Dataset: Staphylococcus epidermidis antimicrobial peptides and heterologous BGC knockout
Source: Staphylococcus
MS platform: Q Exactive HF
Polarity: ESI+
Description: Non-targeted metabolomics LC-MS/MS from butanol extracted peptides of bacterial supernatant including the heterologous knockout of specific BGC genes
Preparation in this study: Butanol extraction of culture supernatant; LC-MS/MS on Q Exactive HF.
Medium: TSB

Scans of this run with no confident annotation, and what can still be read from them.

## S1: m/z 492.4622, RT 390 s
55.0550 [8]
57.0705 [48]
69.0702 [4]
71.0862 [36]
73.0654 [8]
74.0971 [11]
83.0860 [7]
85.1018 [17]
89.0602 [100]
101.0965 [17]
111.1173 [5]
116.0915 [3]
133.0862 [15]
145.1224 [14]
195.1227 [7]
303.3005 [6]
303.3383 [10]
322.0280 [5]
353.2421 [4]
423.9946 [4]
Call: [M+NH4]+ of C28H58O5; a weak lead is 2-[2-[2-(2-icosoxyethoxy)ethoxy]ethoxy]ethanol, CCCCCCCCCCCCCCCCCCCCOCCOCCOCCOCCO or something close to it. (p = 0.50).
Possible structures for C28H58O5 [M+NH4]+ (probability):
2-[2-[2-(2-icosoxyethoxy)ethoxy]ethoxy]ethanol, CCCCCCCCCCCCCCCCCCCCOCCOCCOCCOCCO 0.50
something else 0.50
Fragment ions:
195.1227 = C8H19O5+
145.1224 = C8H17O2+
111.1173 = C8H15+
101.0965 = C6H13O+
85.1018 = C6H13+
83.0860 = C6H11+
73.0654 = C4H9O+
71.0862 = C5H11+
69.0702 = C5H9+
57.0705 = C4H9+
55.0550 = C4H7+

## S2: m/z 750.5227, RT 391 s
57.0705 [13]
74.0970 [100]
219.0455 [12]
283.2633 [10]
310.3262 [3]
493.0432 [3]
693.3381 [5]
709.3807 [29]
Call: By mass alone: 74.0970 C4H12N+, 57.0705 C4H9+.

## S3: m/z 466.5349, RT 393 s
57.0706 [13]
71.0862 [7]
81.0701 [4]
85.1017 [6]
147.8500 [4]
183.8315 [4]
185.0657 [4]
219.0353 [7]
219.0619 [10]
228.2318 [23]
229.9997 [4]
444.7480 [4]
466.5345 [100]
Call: Ion formula C32H68N+; adduct and structure open. This scan alone may not settle the call.

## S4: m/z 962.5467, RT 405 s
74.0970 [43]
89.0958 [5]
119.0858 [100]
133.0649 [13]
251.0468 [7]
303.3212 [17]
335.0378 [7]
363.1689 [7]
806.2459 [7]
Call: By mass alone: 133.0649 C9H9O+, 119.0858 C9H11+, 89.0958 C5H13O+, 74.0970 C4H12N+.

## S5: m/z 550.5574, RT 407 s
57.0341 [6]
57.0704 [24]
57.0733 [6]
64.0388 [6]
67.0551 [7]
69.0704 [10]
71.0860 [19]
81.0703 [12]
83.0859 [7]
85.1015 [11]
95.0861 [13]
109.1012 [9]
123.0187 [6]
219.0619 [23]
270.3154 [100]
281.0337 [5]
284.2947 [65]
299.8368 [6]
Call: By mass alone: 109.1012 C8H13+, 95.0861 C7H11+, 85.1015 C6H13+, 83.0859 C6H11+, 81.0703 C6H9+, 71.0860 C5H11+, 69.0704 C5H9+, 57.0704 C4H9+, 57.0341 C3H5O+.

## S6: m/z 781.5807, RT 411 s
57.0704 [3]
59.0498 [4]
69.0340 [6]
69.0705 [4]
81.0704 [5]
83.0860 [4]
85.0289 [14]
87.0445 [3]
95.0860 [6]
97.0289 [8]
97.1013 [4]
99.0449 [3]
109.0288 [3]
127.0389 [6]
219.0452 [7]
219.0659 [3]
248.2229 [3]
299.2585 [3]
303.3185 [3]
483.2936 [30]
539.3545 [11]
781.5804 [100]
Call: By mass alone: 127.0389 C6H7O3+, 109.0288 C6H5O2+, 97.1013 C7H13+, 97.0289 C5H5O2+, 95.0860 C7H11+, 87.0445 C4H7O2+, 85.0289 C4H5O2+, 83.0860 C6H11+, 81.0704 C6H9+, 69.0705 C5H9+, 69.0340 C4H5O+, 57.0704 C4H9+.

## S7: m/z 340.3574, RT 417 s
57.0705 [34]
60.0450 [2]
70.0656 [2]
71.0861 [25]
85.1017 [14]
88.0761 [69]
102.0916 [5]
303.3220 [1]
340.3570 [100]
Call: Ion C22H46NO+, likely [M+H]+ of C22H45NO; structure open. (p = 0.85).
Possible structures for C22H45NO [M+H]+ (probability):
4-octadecylmorpholine, CCCCCCCCCCCCCCCCCCN1CCOCC1 0.33
something else 0.67
Fragment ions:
340.3570 = C22H46NO+ precursor
102.0916 = C5H12NO+
88.0761 = C4H10NO+
85.1017 = C6H13+
71.0861 = C5H11+
57.0705 = C4H9+

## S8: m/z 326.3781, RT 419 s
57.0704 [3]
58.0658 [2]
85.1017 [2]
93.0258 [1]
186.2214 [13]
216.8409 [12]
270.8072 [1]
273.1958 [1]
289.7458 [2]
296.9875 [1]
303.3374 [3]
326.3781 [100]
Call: Ion formula C22H48N+; adduct and structure open.

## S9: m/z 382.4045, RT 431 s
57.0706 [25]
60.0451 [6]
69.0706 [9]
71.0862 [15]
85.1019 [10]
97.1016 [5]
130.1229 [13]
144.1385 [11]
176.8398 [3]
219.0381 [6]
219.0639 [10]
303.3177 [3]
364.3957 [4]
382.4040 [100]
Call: Ion C25H52NO+, likely [M+H]+ of C25H51NO; structure open. (p = 0.85).
Fragment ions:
382.4040 = C25H52NO+ precursor
364.3957 = C25H50N+ (loss of H2O)
144.1385 = C8H18NO+
130.1229 = C7H16NO+
97.1016 = C7H13+
85.1019 = C6H13+
71.0862 = C5H11+
69.0706 = C5H9+
60.0451 = C2H6NO+
57.0706 = C4H9+

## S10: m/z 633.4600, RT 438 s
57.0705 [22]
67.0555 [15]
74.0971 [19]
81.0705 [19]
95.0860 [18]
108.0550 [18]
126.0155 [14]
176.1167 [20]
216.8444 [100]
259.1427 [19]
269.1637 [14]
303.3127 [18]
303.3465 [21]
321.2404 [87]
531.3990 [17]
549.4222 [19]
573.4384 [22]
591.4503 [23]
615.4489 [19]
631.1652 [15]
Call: Losses from the precursor: C2H2O to 591.4503. By mass alone: 95.0860 C7H11+, 81.0705 C6H9+, 74.0971 C4H12N+, 57.0705 C4H9+.

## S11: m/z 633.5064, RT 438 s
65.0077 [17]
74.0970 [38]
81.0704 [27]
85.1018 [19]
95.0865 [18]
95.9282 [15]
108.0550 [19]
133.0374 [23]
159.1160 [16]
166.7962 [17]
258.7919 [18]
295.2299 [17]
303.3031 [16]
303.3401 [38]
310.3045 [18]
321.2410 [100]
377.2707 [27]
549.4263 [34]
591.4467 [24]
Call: By mass alone: 85.1018 C6H13+, 81.0704 C6H9+, 74.0970 C4H12N+.

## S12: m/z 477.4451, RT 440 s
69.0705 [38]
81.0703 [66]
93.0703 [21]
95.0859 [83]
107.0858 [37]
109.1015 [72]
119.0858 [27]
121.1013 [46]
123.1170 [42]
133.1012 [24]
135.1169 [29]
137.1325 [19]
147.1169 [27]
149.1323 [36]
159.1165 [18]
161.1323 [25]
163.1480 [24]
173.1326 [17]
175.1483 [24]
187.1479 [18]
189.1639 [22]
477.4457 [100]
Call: Candidate ion formulas, none certain: C35H57+ 0.74. Under C35H57+: fragment formulas: 189.1639 C14H21+, 187.1479 C14H19+, 175.1483 C13H19+, 173.1326 C13H17+, 163.1480 C12H19+, 161.1323 C12H17+, 159.1165 C12H15+, 149.1323 C11H17+, 147.1169 C11H15+, 137.1325 C10H17+, 135.1169 C10H15+, 133.1012 C10H13+, 123.1170 C9H15+, 121.1013 C9H13+, 119.0858 C9H11+, 109.1015 C8H13+, 107.0858 C8H11+, 95.0859 C7H11+, 93.0703 C7H9+, 81.0703 C6H9+, 69.0705 C5H9+.

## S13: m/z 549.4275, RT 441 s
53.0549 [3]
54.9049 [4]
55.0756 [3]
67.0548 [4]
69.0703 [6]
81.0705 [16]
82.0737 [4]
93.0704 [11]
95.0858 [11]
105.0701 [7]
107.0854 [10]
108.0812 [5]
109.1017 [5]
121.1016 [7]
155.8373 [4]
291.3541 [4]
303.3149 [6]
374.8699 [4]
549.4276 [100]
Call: By mass alone: 121.1016 C9H13+, 109.1017 C8H13+, 108.0812 C7H10N+, 107.0854 C8H11+, 105.0701 C8H9+, 95.0858 C7H11+, 93.0704 C7H9+, 81.0705 C6H9+, 69.0703 C5H9+, 67.0548 C5H7+. Candidate ion formulas, none certain: C35H58NaO3+ 0.14; C32H57N2O5+ 0.10.

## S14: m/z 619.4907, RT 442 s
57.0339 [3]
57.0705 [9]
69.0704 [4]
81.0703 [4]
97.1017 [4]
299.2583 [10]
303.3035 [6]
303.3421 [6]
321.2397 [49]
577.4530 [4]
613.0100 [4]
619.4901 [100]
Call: Tentative composition C36H68NaO6+.

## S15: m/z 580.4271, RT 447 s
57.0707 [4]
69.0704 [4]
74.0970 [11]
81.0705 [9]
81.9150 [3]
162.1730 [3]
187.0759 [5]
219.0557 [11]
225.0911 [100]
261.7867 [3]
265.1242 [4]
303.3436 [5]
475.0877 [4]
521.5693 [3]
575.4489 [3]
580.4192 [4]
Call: By mass alone: 81.0705 C6H9+, 74.0970 C4H12N+.
